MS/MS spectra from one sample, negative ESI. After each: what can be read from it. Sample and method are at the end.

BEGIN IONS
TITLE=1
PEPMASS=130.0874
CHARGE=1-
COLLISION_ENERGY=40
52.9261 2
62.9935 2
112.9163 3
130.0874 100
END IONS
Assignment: Tentative composition C6H12NO2-. Retention 3.1 min.

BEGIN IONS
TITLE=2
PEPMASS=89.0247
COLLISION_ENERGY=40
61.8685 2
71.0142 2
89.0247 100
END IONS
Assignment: Composition C3H5O3-; not identified further. May be an in-source fragment. (p = 0.93). Retention 3.1 min.
Peak formulas, by exact mass: 71.0142 C3H3O2- loss of H2O; 89.0247 precursor

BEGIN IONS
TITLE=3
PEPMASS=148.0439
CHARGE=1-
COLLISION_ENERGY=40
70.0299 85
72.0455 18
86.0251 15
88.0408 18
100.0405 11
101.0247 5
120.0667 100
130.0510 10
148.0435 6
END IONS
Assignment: Composition C5H10NO2S-; not identified further. Likely class: Carboxylic acids and derivatives. (p = 0.94). Retention 3.2 min.
Peak formulas, by exact mass: 70.0299 C3H4NO- loss of C2H6OS; 72.0455 C3H6NO- loss of C2H4OS; 86.0251 C3H4NO2- loss of C2H6S; 88.0408 C3H6NO2- loss of C2H4S; 100.0405 C4H6NO2- loss of CH4S; 148.0435 precursor

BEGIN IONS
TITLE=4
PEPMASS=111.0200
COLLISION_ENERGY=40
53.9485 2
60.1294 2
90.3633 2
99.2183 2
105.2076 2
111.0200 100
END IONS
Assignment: Composition C4H3N2O2-; not identified further. This scan alone may not settle the call. Retention 3.2 min.

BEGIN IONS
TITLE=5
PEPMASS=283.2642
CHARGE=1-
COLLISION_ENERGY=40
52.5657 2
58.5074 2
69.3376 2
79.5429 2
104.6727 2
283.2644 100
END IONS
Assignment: Tentative composition C18H35O2-. This scan alone may not settle the call. Retention 3.2 min.

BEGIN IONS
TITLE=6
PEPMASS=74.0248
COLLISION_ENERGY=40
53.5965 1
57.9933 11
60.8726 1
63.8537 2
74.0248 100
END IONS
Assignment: Tentatively Acetohydroxamic acid, CC(=O)NO (C2H5NO2, [M-H]-). This scan alone may not settle the call. (p = 0.69). Retention 3.2 min.
Peak formulas, by exact mass: 57.9933 CNO2- loss of CH4; 74.0248 precursor
Candidates for C2H5NO2 [M-H]-, with the chance of each: Acetohydroxamic acid, CC(=O)NO (0.69); something else (0.31)

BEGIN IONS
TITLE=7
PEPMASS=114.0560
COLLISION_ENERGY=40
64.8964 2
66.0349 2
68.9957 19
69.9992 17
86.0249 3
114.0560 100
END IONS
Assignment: Composition C5H8NO2-; not identified further. Retention 3.2 min.

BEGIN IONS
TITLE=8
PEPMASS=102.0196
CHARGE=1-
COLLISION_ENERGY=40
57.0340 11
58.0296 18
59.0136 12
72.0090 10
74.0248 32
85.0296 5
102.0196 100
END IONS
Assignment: Tentatively N-formylglycine, O=CNCC(=O)O (C3H5NO3, [M-H]-). Likely class: Carboxylic acids and derivatives. (p = 0.69). Retention 3.3 min.
Peak formulas, by exact mass: 58.0296 C2H4NO- loss of CO2; 59.0136 C2H3O2- loss of HNCO; 72.0090 C2H2NO2- loss of CH2O; 74.0248 C2H4NO2- loss of CO; 102.0196 precursor
Candidates for C3H5NO3 [M-H]-, with the chance of each: N-formylglycine, O=CNCC(=O)O (0.69); something else (0.31)

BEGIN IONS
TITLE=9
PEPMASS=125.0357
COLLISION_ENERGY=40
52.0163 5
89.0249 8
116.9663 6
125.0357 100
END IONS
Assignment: Tentative composition C5H5N2O2-. This scan alone may not settle the call. Retention 3.3 min.

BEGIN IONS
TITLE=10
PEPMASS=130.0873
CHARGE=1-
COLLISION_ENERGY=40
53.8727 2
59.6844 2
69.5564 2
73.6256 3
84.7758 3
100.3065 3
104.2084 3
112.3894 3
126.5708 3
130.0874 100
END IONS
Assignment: Composition C6H12NO2-; not identified further. This scan alone may not settle the call. Retention 3.3 min.

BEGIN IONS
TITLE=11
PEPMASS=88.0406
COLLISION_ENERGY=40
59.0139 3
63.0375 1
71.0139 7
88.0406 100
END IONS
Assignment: Likely formula C3H7NO2 ([M-H]-, ion C3H6NO2-). (p = 0.78). Retention 3.4 min.
Peak formulas, by exact mass: 59.0139 C2H3O2- loss of CH3N; 71.0139 C3H3O2- loss of NH3; 88.0406 precursor
Candidates for C3H7NO2 [M-H]-, with the chance of each: Alanine, CC(N)C(=O)O (0.30); Ethyl carbamate, CCOC(N)=O (0.03); something else (0.67)

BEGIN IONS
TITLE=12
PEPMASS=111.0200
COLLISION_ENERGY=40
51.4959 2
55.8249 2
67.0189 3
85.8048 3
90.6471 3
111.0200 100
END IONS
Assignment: Composition C4H3N2O2-; not identified further. This scan alone may not settle the call. Retention 3.4 min.

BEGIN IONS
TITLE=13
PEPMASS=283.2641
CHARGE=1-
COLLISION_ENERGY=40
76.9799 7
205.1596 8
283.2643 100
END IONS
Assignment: Tentative composition C18H35O2-. This scan alone may not settle the call. Retention 3.4 min.

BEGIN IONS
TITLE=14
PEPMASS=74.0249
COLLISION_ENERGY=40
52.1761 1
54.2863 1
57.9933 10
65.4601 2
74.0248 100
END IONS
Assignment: [M-H]- of C2H5NO2, probably Acetohydroxamic acid, CC(=O)NO. This scan alone may not settle the call. (p = 0.75). Retention 3.4 min.
Peak formulas, by exact mass: 57.9933 CNO2- loss of CH4; 74.0248 precursor
Candidates for C2H5NO2 [M-H]-, with the chance of each: Acetohydroxamic acid, CC(=O)NO (0.75); something else (0.25)

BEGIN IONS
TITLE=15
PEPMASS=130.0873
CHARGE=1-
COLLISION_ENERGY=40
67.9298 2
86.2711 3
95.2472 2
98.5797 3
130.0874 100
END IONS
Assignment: Composition C6H12NO2-; not identified further. This scan alone may not settle the call. Retention 3.5 min.

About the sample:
Organism: Mus musculus
Instrument: Thermo Q Exactive Orbitrap
Study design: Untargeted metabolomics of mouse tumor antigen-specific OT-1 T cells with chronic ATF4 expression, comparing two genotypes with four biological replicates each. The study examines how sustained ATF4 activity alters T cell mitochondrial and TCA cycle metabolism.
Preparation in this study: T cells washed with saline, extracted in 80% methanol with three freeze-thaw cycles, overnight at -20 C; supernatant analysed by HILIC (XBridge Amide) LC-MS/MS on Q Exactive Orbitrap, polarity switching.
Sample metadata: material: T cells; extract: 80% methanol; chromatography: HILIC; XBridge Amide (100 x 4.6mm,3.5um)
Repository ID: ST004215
